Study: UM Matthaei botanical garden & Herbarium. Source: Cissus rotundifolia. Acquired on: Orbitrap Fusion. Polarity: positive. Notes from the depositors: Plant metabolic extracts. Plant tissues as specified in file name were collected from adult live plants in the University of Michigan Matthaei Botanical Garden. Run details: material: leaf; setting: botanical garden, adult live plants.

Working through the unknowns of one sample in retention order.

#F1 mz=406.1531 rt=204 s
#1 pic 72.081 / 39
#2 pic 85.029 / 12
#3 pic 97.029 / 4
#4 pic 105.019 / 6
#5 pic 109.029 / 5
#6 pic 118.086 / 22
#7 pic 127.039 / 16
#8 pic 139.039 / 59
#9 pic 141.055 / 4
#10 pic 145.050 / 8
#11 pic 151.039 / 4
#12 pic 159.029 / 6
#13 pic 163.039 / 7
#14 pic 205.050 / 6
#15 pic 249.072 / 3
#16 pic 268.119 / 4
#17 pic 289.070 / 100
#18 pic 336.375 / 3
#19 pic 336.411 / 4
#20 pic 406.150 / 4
By mass alone: 139.039 C7H7O3+, 127.039 C6H7O3+, 118.086 C5H12NO2+, 105.019 C3H5O4+, 85.029 C4H5O2+, 72.081 C4H10N+.

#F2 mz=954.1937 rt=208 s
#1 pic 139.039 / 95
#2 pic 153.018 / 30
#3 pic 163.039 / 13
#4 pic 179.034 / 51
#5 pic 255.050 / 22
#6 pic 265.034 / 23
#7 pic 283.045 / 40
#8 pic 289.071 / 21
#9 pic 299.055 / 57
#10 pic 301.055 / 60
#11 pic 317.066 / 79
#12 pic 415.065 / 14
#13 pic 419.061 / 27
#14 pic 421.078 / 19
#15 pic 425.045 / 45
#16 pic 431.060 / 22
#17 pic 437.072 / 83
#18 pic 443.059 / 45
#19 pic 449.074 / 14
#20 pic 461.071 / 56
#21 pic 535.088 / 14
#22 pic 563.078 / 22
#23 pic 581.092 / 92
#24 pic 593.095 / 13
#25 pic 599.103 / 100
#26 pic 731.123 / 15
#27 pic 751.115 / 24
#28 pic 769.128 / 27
Mass differences fit C8H13NO5 to 751.115. By mass alone: 139.039 C7H7O3+.

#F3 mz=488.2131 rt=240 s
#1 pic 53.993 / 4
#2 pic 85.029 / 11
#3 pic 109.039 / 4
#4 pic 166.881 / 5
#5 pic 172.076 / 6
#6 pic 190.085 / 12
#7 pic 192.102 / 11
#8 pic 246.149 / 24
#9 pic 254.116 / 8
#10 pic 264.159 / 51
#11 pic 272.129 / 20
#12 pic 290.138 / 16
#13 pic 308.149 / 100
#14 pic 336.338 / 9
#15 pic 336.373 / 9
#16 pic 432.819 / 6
Ion formula probably C22H34NO11+.
Peak formulas, by exact mass: 85.029 = C4H5O2+; 172.076 = C11H10NO+; 192.102 = C11H14NO2+; 246.149 = C15H20NO2+; 264.159 = C15H22NO3+; 290.138 = C16H20NO4+; 308.149 = C16H22NO5+

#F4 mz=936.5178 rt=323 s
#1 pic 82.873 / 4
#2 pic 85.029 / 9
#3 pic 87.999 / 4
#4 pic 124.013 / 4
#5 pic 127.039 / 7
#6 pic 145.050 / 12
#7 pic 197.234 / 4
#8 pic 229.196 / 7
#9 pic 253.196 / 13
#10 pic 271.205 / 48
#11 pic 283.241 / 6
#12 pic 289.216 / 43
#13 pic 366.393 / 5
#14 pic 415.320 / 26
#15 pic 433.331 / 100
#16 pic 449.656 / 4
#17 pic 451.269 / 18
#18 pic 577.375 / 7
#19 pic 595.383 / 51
Tentatively CC1CCC2(OC1)OC1CC3C4CCC5CC(OC6OC(CO)C(OC7OC(CO)C(O)C(O)C7OC7OC(CO)C(O)C(O)C7O)C(O)C6O)C(O)CC5(C)C4CCC3(C)C1C2C or a related isomer (C45H74O19, [M+NH4]+).
Peak formulas, by exact mass: 85.029 = C4H5O2+; 127.039 = C6H7O3+; 145.050 = C6H9O4+; 229.196 = C17H25+; 253.196 = C19H25+; 271.205 = C19H27O+; 283.241 = C21H31+; 289.216 = C19H29O2+; 415.320 = C27H43O3+; 433.331 = C27H45O4+; 451.269 = C25H39O7+; 577.375 = C33H53O8+; 595.383 = C33H55O9+

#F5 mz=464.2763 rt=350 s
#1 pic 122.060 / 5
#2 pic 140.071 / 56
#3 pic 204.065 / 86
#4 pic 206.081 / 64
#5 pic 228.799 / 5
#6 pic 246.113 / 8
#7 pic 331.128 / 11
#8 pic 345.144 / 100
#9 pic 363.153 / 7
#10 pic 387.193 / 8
By mass alone: 140.071 C7H10NO2+. Tentative formulas, best first: C24H38N3O6+ (64% of fragment height).

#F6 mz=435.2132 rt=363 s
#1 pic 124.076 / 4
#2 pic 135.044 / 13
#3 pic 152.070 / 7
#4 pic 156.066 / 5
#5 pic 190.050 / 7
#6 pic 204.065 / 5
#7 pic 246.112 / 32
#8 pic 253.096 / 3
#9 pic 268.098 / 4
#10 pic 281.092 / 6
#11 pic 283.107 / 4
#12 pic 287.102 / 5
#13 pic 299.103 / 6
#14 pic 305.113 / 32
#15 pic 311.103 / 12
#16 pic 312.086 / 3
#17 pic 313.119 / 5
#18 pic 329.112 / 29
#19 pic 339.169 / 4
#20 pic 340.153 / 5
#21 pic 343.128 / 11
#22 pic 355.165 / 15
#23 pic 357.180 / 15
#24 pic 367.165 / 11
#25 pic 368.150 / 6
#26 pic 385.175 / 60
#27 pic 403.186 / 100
Mass differences fit CH4O to 403.186. By mass alone: 156.066 C7H10NO3+, 152.070 C8H10NO2+. Tentative formulas, best first: C22H31N2O7+ (78% of fragment height).

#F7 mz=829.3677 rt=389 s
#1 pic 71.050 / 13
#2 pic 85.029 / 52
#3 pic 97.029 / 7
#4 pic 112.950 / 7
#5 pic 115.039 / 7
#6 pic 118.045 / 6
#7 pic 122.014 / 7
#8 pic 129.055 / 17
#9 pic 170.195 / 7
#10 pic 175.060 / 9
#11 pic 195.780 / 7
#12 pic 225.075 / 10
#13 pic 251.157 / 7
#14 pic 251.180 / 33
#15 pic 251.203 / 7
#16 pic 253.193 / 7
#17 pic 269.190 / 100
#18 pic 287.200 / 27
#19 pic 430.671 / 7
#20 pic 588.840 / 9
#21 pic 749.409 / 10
By mass alone: 129.055 C6H9O3+, 115.039 C5H7O3+, 97.029 C5H5O2+, 85.029 C4H5O2+, 71.050 C4H7O+.

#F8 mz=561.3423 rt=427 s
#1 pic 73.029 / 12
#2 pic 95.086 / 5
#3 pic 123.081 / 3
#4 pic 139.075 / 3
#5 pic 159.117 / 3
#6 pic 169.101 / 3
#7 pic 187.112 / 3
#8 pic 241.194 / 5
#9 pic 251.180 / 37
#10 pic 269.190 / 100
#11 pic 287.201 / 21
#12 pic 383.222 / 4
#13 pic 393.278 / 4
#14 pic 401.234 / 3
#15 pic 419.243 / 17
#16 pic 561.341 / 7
Tentatively C=C1CCC2(OC1)OC1CC3C4CC=C5CC(OC6OCC(O)C(O)C6O)CC(O)C5(C)C4CCC3(C)C1C2C or a related isomer (C32H48O8, [M+H]+).
Chance of each structure for C32H48O8 [M+H]+: C=C1CCC2(OC1)OC1CC3C4CC=C5CC(O)CC(OC6OCC(O)C(O)C6O)C5(C)C4CCC3(C)C1C2C, p=13%; C=C1CCC2(OC1)OC1CC3C4CC=C5CC(OC6OCC(O)C(O)C6O)CC(O)C5(C)C4CCC3(C)C1C2C, p=12%; other, p=75%
Peak formulas, by exact mass: 73.029 = C3H5O2+; 95.086 = C7H11+; 251.180 = C19H23+; 269.190 = C19H25O+; 287.201 = C19H27O2+; 419.243 = C24H35O6+; 561.341 = C32H49O8+ (precursor)

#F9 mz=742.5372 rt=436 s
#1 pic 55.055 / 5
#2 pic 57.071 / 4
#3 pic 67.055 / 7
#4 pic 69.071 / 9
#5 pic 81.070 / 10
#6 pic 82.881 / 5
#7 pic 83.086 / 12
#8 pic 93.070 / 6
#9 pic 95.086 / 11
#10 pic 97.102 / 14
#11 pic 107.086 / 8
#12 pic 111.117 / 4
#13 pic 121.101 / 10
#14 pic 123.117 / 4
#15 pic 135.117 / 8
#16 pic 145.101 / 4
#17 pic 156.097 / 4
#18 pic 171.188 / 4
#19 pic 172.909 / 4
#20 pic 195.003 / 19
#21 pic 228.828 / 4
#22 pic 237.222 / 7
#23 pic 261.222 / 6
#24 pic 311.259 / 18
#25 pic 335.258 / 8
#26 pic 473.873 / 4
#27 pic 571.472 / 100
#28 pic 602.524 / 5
Composition C41H77NO8P+; not identified further. A better scan would help confirm this.
Peak formulas, by exact mass: 55.055 = C4H7+; 67.055 = C5H7+; 69.071 = C5H9+; 81.070 = C6H9+; 83.086 = C6H11+; 93.070 = C7H9+; 95.086 = C7H11+; 97.102 = C7H13+; 107.086 = C8H11+; 121.101 = C9H13+; 135.117 = C10H15+; 145.101 = C11H13+; 237.222 = C16H29O+; 261.222 = C18H29O+; 311.259 = C19H35O3+; 335.258 = C21H35O3+; 571.472 = C37H63O4+

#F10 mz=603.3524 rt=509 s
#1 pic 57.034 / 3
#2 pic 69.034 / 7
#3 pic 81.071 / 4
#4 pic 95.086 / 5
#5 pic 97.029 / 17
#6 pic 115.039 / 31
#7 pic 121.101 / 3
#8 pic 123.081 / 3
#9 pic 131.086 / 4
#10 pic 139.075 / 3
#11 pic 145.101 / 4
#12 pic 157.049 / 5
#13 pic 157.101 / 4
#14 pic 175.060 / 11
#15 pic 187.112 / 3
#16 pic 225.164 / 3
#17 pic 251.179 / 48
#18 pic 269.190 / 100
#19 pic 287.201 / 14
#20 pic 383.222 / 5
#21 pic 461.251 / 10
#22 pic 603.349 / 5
C34H51O9+; most likely C34H50O9 as [M+H]+. No structure assigned. Likely class: Steroids and steroid derivatives.
Chance of each structure for C34H50O9 [M+H]+: C=C1CCC2(OC1)OC1CC3C4CC=C5CC(O)CC(OC6OCC(O)C(OC(C)=O)C6O)C5(C)C4CCC3(C)C1C2C (in silico), p=15%; C=C1CCC2(OC1)OC1CC3C4CC=C5CC(OC6OCC(O)C(OC(C)=O)C6O)CC(O)C5(C)C4CCC3(C)C1C2C (in silico), p=5%; other, p=80%
Peak formulas, by exact mass: 69.034 = C4H5O+; 95.086 = C7H11+; 97.029 = C5H5O2+; 115.039 = C5H7O3+; 131.086 = C10H11+; 145.101 = C11H13+; 157.049 = C7H9O4+; 175.060 = C7H11O5+; 251.179 = C19H23+; 269.190 = C19H25O+; 287.201 = C19H27O2+; 383.222 = C24H31O4+; 603.349 = C34H51O9+ (precursor)

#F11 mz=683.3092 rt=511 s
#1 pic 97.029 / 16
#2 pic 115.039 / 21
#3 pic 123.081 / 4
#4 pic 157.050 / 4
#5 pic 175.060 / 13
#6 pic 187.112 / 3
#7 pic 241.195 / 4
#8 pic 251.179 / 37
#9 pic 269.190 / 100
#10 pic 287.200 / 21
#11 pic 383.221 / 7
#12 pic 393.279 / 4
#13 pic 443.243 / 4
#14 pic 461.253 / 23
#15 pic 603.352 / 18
Ion formula probably C34H51O12S+.
Peak formulas, by exact mass: 97.029 = C5H5O2+; 115.039 = C5H7O3+; 123.081 = C8H11O+; 175.060 = C7H11O5+; 241.195 = C18H25+; 251.179 = C19H23+; 269.190 = C19H25O+; 287.200 = C19H27O2+; 383.221 = C24H31O4+; 461.253 = C26H37O7+; 603.352 = C34H51O9+ (loss of SO3)
